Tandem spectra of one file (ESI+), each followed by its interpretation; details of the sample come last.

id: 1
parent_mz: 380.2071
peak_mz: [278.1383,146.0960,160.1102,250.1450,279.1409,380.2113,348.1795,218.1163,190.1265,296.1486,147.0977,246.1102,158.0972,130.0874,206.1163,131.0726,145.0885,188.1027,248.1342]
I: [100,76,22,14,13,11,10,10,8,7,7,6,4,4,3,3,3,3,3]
Precursor loses CH4O to 348.1795. Low-mass fragments fit 146.0960 C10H12N+. No confident formula. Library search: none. Retention time: 366 s.

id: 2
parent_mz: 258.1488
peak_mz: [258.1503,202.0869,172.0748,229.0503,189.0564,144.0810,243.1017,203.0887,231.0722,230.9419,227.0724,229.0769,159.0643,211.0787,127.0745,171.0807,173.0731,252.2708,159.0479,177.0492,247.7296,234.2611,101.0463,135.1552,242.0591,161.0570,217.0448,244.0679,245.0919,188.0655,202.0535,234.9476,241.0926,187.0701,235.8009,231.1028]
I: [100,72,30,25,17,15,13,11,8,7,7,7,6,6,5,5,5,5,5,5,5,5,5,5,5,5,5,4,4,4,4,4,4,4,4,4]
Precursor loses C4H8 to 202.0869. Low-mass fragments fit 144.0810 C10H10N+. No confident formula. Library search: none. Retention time: 379 s.

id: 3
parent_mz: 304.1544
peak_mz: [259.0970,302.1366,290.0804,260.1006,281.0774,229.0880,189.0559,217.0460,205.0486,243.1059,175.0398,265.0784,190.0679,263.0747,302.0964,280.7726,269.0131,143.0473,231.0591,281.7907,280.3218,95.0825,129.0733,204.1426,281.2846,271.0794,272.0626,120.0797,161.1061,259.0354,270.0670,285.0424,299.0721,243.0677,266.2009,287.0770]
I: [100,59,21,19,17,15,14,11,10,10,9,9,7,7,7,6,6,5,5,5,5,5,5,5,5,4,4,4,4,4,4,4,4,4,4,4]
Tentative composition C17H22NO4+. A better scan would help confirm this. Retention time: 368 s.

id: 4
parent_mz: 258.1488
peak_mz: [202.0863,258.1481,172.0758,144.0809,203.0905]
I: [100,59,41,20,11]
C16H20NO2+; most likely C16H19NO2 as [M+H]+. No structure assigned. Class: Quinolines and derivatives. Estimated probability 0.85. Retention time: 375 s.
Possible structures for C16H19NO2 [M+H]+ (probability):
4-methoxy-1-methyl-3-(3-methylbut-2-enyl)quinolin-2-one, COc1c(CC=C(C)C)c(=O)n(C)c2ccccc12 (0.31)
none of these (0.69)
Annotated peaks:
258.1481: precursor
202.0863: C12H12NO2+ (C4H8 lost)
172.0758: C11H10NO+ (C5H10O lost)
144.0809: C10H10N+

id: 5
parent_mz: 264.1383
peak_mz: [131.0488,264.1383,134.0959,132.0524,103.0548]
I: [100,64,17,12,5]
C18H18NO+; most likely C18H17NO as [M+H]+. No structure assigned. Estimated probability 0.88. Retention time: 374 s.
Possible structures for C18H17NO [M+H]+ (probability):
N-methyl-3-phenyl-N-[(Z)-2-phenylethenyl]prop-2-enamide, CN(C=Cc1ccccc1)C(=O)C=Cc1ccccc1 (0.49)
none of these (0.51)
Annotated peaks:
264.1383: precursor
134.0959: C9H12N+
131.0488: C9H7O+
103.0548: C8H7+

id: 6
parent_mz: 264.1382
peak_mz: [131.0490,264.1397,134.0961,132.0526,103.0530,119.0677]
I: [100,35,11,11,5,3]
C18H18NO+; most likely C18H17NO as [M+H]+. No structure assigned. Estimated probability 0.88. Retention time: 373 s.
Possible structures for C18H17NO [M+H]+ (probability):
N-methyl-3-phenyl-N-[(Z)-2-phenylethenyl]prop-2-enamide, CN(C=Cc1ccccc1)C(=O)C=Cc1ccccc1 (0.49)
none of these (0.51)
Annotated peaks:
264.1397: precursor
134.0961: C9H12N+
131.0490: C9H7O+

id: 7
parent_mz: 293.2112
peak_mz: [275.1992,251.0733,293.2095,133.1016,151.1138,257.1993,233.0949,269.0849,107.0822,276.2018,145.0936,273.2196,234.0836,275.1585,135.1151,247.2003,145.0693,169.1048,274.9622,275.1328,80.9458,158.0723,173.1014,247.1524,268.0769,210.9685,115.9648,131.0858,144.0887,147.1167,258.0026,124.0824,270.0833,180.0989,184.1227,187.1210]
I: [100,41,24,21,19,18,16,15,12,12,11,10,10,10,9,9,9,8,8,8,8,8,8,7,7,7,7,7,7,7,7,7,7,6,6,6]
Tentative composition C18H29O3+. Retention time: 386 s.

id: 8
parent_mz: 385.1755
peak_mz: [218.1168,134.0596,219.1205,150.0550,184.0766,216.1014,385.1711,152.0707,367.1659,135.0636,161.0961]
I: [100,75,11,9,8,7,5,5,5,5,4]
C21H25N2O5+; most likely C21H24N2O5 as [M+H]+. No structure assigned. Estimated probability 0.87. Retention time: 382 s.
Annotated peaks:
385.1711: precursor
218.1168: C13H16NO2+
216.1014: C13H14NO2+
161.0961: C11H13O+
152.0707: C8H10NO2+
150.0550: C8H8NO2+
134.0596: C8H8NO+

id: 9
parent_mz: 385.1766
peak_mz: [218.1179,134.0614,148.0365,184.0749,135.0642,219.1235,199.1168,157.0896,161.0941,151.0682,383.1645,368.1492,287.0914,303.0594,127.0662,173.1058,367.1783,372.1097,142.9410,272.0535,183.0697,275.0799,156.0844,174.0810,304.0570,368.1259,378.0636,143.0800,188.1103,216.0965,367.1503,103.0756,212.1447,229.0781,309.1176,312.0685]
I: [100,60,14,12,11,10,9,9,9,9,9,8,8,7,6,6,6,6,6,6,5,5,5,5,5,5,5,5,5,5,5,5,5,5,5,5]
C21H25N2O5+; most likely C21H24N2O5 as [M+H]+. No structure assigned. A better scan would help confirm this. Estimated probability 0.79. Retention time: 384 s.
Annotated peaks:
368.1492: C21H22NO5+ (NH3 lost)
287.0914: C16H15O5+ (C5H10N2 lost)
218.1179: C13H16NO2+
184.0749: C12H10NO+
103.0756: C5H11O2+

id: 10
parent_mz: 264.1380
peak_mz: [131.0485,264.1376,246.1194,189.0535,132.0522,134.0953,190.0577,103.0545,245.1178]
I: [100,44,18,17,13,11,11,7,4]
Tentative composition C18H18NO+. Estimated probability 0.68. Retention time: 376 s.
Possible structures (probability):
N-methyl-3-phenyl-N-[(Z)-2-phenylethenyl]prop-2-enamide, CN(C=Cc1ccccc1)C(=O)C=Cc1ccccc1 as [M+H]+ (0.30)
O=C(C=Cc1ccccc1)NC1(c2ccccc2)CC1 as [M+H]+ (in silico) (0.06)
N-(2-hydroxy-2-phenylethyl)-N-methyl-3-phenylprop-2-enamide, CN(CC(O)c1ccccc1)C(=O)C=Cc1ccccc1 as [M+H-H2O]+ (0.03)
none of these (0.61)
Annotated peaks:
264.1376: precursor
134.0953: C9H12N+
131.0485: C9H7O+
103.0545: C8H7+

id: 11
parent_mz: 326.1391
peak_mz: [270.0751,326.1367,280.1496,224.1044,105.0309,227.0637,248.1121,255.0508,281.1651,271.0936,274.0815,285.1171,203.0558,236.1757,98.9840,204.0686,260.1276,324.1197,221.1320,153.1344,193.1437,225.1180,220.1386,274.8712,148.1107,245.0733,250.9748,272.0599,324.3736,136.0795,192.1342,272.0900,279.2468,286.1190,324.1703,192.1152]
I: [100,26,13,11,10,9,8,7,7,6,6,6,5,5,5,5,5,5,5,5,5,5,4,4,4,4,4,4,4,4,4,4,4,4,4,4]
Tentative composition C19H20NO4+. A better scan would help confirm this. Estimated probability 0.81. Retention time: 372 s.
Possible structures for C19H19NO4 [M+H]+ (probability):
Glycocitrine-I, CC(C)=CCc1c(O)cc(O)c2c(=O)c3cccc(O)c3n(C)c12 (0.10)
Junosine, CC(C)=CCc1c(O)cc2c(c1O)c(=O)c1cccc(O)c1n2C (0.09)
Buxifoliadine C, COc1cc2[nH]c3c(O)cccc3c(=O)c2c(O)c1CC=C(C)C (0.08)
none of these (0.73)
Annotated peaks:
326.1367: precursor
270.0751: C15H12NO4+ (C4H8 lost)
260.1276: C15H18NO3+ (C4H2O lost)
224.1044: C12H16O4+•
221.1320: C17H17+

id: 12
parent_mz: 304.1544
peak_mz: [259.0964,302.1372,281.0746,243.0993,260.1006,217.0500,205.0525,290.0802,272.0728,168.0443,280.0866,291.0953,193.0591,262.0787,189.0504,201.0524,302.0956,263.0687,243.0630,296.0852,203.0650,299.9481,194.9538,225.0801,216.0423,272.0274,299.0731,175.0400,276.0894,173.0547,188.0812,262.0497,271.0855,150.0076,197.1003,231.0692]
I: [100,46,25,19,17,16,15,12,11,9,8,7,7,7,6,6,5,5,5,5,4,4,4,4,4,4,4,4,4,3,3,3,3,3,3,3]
Tentative composition C17H22NO4+. Retention time: 367 s.

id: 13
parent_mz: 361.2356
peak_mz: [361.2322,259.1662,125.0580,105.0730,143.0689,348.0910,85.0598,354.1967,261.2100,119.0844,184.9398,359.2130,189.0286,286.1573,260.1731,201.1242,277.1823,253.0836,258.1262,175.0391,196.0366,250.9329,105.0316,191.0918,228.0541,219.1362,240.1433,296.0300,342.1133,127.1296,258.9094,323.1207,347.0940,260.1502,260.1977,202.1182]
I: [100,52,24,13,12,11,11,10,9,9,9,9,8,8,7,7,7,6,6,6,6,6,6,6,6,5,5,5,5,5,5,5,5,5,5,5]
Tentative composition C20H34NaO4+. A better scan would help confirm this. Retention time: 391 s.

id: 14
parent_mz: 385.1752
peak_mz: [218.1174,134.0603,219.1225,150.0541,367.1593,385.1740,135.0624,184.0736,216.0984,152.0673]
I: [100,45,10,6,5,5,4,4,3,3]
C21H25N2O5+; most likely C21H24N2O5 as [M+H]+. No structure assigned. Estimated probability 0.87. Retention time: 383 s.
Annotated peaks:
385.1740: precursor
218.1174: C13H16NO2+
150.0541: C8H8NO2+
134.0603: C8H8NO+

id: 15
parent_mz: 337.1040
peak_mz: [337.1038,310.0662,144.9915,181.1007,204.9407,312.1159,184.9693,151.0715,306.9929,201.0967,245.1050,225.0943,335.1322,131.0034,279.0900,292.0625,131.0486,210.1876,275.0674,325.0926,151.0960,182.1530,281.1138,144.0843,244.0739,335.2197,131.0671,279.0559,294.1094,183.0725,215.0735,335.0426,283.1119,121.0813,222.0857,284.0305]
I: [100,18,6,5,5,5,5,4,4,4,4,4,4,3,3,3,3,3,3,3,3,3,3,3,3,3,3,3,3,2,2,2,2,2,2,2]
Tentative composition C18H18NaO5+. Another ion of the same compound would help confirm this. Retention time: 370 s.

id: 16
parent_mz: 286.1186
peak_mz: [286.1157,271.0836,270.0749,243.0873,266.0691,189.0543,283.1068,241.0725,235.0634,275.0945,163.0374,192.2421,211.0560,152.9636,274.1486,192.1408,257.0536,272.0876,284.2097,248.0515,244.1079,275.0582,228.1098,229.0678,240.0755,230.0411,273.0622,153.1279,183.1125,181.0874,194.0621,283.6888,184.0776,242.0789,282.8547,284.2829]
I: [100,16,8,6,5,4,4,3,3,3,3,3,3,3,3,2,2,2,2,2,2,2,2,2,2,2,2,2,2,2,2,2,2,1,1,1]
Precursor loses C2H2O to 244.1079, C2H6O to 240.0755. No confident formula. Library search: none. Retention time: 375 s.

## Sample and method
Organism or sample type: Citrus sinensis
Instrument: maXis 4G
Study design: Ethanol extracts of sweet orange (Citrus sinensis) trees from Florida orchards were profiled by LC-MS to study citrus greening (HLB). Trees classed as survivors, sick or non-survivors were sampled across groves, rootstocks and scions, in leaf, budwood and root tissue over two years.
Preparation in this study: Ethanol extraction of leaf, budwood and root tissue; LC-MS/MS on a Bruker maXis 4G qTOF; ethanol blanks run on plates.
Strain: Ruby Red scion
Genotype: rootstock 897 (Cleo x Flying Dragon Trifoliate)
Material: Roots
Extract: ethanol
Setting: orchard grove
Disease rating: 1
Project: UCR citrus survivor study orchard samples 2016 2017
